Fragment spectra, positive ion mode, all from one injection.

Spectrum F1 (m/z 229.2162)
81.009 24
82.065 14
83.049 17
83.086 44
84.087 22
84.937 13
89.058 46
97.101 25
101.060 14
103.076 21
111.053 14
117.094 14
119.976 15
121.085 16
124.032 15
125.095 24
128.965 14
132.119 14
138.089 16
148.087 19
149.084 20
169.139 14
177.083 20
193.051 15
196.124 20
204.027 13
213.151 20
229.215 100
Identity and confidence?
Ion formula probably C14H29O2+. Much of the strong signal is not assigned to this ion. Elutes at 372 s.

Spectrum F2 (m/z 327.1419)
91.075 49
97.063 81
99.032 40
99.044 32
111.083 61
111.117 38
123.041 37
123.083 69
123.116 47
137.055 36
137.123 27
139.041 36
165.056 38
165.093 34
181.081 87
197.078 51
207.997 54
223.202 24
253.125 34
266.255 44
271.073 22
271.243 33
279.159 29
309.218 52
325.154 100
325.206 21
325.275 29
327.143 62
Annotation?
Ion formula probably C14H24NaO7+. The call may need more than this one scan. Much of the strong signal is not assigned to this ion. Elutes at 374 s.

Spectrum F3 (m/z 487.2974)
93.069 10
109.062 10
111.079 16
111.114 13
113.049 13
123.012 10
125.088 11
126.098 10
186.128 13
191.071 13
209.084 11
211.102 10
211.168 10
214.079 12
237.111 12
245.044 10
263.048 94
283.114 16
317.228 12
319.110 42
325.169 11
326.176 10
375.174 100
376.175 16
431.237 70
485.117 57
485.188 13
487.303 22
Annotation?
Likely formula C29H43O4P ([M+H]+, ion C29H44O4P+). (p = 0.82). Elutes at 375 s.
Chance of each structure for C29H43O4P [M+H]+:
0.38 CC(C)(C)c1cc2c(c(C(C)(C)C)c1)OP(=O)(O)Oc1c(cc(C(C)(C)C)cc1C(C)(C)C)C2
0.62 none of these
Assigned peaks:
m/z 214.079 C17H10+•
m/z 263.048 C13H12O4P+
m/z 317.228 C24H29+
m/z 319.110 C17H20O4P+
m/z 375.174 C21H28O4P+
m/z 431.237 C25H36O4P+ (C4H8 lost)
m/z 487.303 C29H44O4P+ precursor

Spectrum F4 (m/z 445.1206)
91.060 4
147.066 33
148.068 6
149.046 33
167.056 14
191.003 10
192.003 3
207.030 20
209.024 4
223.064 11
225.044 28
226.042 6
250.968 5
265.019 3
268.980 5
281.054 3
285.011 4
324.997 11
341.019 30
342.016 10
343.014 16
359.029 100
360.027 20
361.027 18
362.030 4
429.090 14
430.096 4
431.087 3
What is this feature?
Ion formula probably C23H20F3N2O2S+. This ion alone may not settle the call. (p = 0.72). Elutes at 376 s.
Assigned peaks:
m/z 207.030 C8H9F2O2S+
m/z 341.019 C17H7F2N2O2S+
m/z 343.014 C17H6F3N2OS+
m/z 361.027 C17H8F3N2O2S+ (C6H12 lost)
m/z 429.090 C22H16F3N2O2S+ (CH4 lost)

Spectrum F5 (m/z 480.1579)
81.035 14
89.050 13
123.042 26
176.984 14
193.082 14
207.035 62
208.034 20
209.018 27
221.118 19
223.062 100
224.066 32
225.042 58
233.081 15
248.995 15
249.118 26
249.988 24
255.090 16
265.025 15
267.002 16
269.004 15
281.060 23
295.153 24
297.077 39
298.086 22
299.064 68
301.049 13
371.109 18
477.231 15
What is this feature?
Ion formula probably C23H25F3N3O3S+. This ion alone may not settle the call. (p = 0.55). Elutes at 381 s.
Assigned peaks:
m/z 123.042 C5H6F3+
m/z 223.062 C14H9NO2+•
m/z 371.109 C22H18F3S+

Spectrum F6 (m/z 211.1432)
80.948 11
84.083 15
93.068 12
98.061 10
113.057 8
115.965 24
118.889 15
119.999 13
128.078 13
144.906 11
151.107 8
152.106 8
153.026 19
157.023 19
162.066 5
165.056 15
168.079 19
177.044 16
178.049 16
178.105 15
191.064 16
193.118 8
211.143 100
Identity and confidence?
Ion formula probably C11H19N2O2+. A better scan would help confirm this. Much of the strong signal is not assigned to this ion. Elutes at 382 s.

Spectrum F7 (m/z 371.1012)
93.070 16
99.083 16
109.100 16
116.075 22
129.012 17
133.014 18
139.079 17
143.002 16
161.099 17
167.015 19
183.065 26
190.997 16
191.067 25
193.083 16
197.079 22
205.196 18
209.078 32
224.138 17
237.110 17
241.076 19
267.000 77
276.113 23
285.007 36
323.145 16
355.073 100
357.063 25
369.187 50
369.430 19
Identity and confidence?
Ion formula probably C20H14F3N2O2+. This ion alone may not settle the call. Much of the strong signal is not assigned to this ion. Elutes at 391 s.

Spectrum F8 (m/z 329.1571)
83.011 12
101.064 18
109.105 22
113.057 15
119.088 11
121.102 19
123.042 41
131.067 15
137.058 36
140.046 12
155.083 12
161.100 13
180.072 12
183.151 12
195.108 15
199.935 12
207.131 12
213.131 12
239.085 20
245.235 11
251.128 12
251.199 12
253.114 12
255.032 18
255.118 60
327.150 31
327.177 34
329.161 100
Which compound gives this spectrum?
Fragments with one fitting formula: 121.102 C9H13+. No confident formula. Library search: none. Elutes at 402 s.

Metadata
Organism or sample type: Eggerthella lenta
MS platform: maXis
Preparation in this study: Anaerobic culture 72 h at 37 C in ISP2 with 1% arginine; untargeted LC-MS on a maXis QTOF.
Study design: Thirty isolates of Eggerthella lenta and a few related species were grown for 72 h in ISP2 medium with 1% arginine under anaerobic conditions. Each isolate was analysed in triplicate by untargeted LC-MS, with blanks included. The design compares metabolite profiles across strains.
Medium: ISP2 with 1% arginine
Setting: anaerobic, 37 C
Time: 72 h
Strain: 22C
Method: maXis
Data set: UCSF E lenta cultures of 30 isolates
Accession: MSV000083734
